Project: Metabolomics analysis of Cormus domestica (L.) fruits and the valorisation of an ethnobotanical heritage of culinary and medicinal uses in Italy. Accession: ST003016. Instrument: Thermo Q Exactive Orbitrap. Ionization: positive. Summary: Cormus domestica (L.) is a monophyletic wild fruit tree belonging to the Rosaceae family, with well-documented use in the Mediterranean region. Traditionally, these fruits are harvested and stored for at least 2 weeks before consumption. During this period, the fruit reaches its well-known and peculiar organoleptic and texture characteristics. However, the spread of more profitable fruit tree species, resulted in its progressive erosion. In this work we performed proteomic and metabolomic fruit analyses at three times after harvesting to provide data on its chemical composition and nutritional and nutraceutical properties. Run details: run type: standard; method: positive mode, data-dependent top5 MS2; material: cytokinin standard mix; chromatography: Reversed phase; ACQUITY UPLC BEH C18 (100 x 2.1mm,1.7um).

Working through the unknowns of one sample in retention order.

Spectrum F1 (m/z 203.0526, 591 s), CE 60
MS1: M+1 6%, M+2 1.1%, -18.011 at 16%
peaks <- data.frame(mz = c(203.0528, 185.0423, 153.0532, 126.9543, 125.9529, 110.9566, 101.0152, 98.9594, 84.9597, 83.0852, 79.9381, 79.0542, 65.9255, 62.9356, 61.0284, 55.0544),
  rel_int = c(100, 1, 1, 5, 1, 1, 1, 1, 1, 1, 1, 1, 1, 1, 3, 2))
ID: Reads as inorganic or metal-containing ion.

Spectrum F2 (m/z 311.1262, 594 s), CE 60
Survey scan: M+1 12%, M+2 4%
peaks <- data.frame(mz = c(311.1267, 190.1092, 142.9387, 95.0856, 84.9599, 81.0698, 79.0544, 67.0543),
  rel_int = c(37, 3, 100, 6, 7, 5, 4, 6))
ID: No confident match or formula.

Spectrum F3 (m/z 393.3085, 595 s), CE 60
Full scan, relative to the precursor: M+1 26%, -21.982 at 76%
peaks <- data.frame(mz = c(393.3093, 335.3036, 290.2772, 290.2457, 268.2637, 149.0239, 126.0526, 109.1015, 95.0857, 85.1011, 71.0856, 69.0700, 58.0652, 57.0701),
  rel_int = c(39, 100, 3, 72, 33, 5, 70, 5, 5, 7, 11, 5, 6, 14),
  label = c("C21H42N2NaO3+ precursor", "C19H40N2NaO+ loss of C2H2O2", NA, "C17H33NNaO+ loss of C4H9NO2", "C17H34NO+ loss of C4H8NNaO2", NA, "C4H9NNaO2+", "C8H13+", "C7H11+", "C6H13+", "C5H11+", "C5H9+", "C3H8N+", "C4H9+"))
ID: [M+Na]+ of C21H42N2O3; probably Myristamidopropyl betaine, CCCCCCCCCCCCCC(=O)NCCC[N+](C)(C)CC(=O)[O-] or a near isomer. Class: Carboxylic acids and derivatives.
Chance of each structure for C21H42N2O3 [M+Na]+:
  Myristamidopropyl betaine, CCCCCCCCCCCCCC(=O)NCCC[N+](C)(C)CC(=O)[O-] (72%)
  something else (28%)

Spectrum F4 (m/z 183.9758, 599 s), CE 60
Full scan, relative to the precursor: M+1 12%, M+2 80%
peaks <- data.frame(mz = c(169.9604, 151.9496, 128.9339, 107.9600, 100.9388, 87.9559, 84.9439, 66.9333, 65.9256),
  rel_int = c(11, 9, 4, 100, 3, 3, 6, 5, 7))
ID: Reads as inorganic or metal-containing ion.

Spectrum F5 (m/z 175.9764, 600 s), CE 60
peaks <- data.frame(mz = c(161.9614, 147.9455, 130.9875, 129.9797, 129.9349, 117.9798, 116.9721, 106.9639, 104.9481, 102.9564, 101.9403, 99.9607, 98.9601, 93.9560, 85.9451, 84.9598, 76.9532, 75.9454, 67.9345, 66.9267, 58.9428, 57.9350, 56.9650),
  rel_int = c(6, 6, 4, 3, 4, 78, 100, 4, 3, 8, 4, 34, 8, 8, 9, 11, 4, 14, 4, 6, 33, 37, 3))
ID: Reads as inorganic or metal-containing ion. The spectrum may be mixed.

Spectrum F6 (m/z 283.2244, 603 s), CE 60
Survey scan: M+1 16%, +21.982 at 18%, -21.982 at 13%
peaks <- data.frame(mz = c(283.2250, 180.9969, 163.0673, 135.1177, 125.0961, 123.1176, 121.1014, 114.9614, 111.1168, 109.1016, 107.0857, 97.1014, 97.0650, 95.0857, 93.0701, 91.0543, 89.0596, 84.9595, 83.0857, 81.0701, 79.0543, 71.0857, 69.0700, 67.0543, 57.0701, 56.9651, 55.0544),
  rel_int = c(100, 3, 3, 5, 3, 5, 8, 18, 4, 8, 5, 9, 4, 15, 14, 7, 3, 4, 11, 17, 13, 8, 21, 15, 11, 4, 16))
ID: No annotation.

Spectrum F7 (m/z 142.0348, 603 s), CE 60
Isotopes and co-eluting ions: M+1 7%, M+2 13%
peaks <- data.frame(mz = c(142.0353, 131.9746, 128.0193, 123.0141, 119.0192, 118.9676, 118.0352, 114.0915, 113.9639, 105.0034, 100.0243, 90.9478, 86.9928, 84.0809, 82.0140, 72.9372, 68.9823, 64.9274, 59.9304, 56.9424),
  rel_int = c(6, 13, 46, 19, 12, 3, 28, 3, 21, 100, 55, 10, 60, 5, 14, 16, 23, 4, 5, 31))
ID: Precursor loses C2H2O to 100.0243, C2H4O2 to 82.0140.

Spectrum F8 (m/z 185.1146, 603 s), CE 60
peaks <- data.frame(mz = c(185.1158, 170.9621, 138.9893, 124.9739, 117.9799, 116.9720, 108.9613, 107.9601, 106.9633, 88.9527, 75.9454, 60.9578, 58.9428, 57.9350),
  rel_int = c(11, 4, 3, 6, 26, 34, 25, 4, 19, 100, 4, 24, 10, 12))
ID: Reads as inorganic or metal-containing ion. The spectrum may be mixed.

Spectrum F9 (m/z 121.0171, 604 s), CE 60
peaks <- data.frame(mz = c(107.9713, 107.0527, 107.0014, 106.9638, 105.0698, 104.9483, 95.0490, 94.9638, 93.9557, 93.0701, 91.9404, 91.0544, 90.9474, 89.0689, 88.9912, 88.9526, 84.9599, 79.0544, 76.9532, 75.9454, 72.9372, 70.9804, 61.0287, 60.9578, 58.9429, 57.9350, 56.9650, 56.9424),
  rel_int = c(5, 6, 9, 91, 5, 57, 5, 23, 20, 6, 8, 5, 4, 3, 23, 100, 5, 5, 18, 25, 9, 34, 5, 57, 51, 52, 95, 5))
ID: Reads as inorganic or metal-containing ion. The spectrum may be mixed.

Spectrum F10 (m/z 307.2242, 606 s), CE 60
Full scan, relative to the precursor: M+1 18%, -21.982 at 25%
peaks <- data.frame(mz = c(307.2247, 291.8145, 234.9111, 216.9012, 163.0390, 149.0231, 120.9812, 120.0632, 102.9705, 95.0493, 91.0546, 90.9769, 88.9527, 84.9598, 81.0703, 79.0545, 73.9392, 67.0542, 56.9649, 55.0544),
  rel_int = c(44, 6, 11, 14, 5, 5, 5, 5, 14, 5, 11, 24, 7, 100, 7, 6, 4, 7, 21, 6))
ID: Unknown.

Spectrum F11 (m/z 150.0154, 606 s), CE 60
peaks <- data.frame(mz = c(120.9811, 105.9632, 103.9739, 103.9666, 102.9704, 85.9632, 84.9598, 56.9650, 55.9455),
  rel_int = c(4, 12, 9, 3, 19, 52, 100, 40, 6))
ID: Reads as inorganic or metal-containing ion. The spectrum may be mixed.

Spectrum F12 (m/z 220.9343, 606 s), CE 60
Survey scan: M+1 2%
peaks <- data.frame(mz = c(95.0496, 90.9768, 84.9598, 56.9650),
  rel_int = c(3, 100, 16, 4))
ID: Reads as inorganic or metal-containing ion.

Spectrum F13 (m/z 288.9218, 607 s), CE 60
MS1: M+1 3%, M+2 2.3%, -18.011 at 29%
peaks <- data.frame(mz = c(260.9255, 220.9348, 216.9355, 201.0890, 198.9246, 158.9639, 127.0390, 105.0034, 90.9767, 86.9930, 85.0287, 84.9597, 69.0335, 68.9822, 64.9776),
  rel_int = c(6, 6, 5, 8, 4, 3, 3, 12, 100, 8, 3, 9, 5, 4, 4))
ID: Reads as inorganic or metal-containing ion.

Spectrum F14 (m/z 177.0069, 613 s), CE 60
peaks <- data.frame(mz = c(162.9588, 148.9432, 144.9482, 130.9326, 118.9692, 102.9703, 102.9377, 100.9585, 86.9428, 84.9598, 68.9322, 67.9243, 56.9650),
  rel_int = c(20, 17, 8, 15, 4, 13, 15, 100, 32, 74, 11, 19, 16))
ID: Reads as inorganic or metal-containing ion. The spectrum may be mixed.

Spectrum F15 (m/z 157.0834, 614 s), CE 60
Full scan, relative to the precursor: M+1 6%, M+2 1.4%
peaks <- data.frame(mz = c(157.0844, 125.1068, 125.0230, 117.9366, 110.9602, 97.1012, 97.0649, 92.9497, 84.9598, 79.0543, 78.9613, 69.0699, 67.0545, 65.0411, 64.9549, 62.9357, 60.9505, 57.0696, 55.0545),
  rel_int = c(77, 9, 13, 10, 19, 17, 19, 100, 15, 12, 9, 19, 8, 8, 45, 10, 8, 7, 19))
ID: No confident match or formula.

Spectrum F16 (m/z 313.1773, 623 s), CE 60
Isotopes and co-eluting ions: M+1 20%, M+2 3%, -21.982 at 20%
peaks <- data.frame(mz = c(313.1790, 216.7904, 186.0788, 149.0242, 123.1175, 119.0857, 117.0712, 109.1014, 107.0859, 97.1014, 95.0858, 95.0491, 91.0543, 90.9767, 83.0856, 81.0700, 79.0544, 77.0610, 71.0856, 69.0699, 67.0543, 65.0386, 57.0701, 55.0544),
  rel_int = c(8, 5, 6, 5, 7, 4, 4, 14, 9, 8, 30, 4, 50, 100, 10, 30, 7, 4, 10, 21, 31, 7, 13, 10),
  label = c("C20H25O3+ precursor", NA, NA, "C8H5O3+ loss of C12H20", "C9H15+ loss of C11H10O3", "C9H11+ loss of C11H14O3", NA, "C8H13+", "C8H11+", "C7H13+", "C7H11+", "C6H7O+", "C7H7+", NA, "C6H11+", "C6H9+", "C6H7+", NA, "C5H11+", "C5H9+", "C5H7+", "C5H5+", "C4H9+", "C4H7+"))
ID: Best ion formula, uncertain: C20H25O3+.

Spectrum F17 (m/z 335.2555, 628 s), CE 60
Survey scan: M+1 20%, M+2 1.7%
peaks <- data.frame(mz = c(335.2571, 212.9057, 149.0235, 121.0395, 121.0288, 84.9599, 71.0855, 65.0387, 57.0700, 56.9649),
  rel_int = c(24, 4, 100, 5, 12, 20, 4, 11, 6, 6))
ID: Candidate ion formulas, none certain: C19H36NaO3+ (score 0.26, explains 56%).

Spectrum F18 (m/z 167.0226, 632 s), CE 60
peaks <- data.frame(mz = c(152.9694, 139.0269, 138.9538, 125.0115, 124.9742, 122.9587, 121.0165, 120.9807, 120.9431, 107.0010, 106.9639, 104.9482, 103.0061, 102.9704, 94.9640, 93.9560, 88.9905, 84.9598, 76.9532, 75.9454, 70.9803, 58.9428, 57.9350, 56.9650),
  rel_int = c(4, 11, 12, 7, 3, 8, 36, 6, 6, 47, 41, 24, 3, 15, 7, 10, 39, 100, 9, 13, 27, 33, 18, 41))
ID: Reads as inorganic or metal-containing ion. The spectrum may be mixed.

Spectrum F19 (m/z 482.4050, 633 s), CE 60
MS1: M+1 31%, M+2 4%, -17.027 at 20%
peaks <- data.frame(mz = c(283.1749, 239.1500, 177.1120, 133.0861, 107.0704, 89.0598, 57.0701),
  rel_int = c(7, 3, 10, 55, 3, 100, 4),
  label = c("C12H27O7+ loss of C13H29N", NA, NA, NA, NA, NA, "C4H9+"))
ID: C25H56NO7+; most likely C25H52O7 as [M+NH4]+. No structure assigned. Class: Organooxygen compounds.
Chance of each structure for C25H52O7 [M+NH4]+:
  CCCCCCCCCCCCCOCCOCCOCCOCCOCCOCCO (27%)
  CCCCCCCCCCCC(C)OCCOCCOCCOCCOCCOCCO (in silico) (8%)
  something else (65%)
